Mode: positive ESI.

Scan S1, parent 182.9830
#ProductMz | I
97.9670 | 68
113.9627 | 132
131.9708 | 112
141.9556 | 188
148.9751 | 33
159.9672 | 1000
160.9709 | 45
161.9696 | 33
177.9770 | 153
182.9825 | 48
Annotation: Likely inorganic or metal-containing ion. RT = 10.0 min

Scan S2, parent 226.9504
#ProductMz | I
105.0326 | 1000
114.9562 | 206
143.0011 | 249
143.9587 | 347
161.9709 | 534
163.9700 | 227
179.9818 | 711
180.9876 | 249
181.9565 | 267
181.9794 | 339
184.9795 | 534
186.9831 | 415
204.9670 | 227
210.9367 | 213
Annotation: Likely inorganic or metal-containing ion. This scan alone may not settle the call. RT = 10.0 min

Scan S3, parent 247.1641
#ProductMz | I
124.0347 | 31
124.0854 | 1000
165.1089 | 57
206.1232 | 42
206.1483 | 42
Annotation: Best ion formula, uncertain: C12H19N6+. This scan alone may not settle the call. RT = 9.9 min

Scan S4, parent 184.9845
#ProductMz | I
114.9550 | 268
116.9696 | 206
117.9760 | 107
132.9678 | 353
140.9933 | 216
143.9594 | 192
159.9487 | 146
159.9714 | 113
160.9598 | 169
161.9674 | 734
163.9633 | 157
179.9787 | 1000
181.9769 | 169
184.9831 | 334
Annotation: Likely inorganic or metal-containing ion. RT = 10.0 min

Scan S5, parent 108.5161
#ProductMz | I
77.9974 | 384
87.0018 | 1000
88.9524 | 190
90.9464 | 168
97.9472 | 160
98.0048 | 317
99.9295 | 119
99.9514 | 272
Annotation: Likely inorganic or metal-containing ion. This scan alone may not settle the call. RT = 10.0 min

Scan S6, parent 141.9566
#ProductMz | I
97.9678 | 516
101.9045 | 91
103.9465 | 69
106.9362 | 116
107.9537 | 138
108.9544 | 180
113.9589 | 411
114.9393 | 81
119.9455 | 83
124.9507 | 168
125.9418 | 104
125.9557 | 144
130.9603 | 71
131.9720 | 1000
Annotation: Likely inorganic or metal-containing ion. This scan alone may not settle the call. RT = 10.0 min

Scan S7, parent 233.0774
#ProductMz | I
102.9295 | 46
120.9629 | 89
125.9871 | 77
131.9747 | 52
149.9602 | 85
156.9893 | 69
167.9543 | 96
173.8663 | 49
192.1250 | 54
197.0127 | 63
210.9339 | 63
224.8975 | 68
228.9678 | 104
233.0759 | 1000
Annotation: Best ion formula, uncertain: C11H14NaO4+. This ion alone may not settle the call. RT = 10.0 min

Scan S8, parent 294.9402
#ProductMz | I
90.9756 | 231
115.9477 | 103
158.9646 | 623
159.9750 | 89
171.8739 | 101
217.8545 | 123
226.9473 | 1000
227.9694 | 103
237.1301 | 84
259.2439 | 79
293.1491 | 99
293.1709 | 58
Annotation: Likely inorganic or metal-containing ion. RT = 9.9 min

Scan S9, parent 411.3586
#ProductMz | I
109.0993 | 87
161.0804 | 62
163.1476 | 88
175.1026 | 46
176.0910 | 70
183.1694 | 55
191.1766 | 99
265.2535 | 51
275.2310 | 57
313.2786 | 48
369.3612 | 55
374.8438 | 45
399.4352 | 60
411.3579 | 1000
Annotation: Best ion formula, uncertain: C29H47O+. This scan alone may not settle the call. RT = 9.7 min

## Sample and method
Organism: Homo sapiens
Acquired on: maXis
Sample: material: skin swab; method: reverse phase C18, positive ESI, maXis II; clinical group: deceased; treatment: decomposition of donor body outdoors; extract: 80% methanol
Dataset: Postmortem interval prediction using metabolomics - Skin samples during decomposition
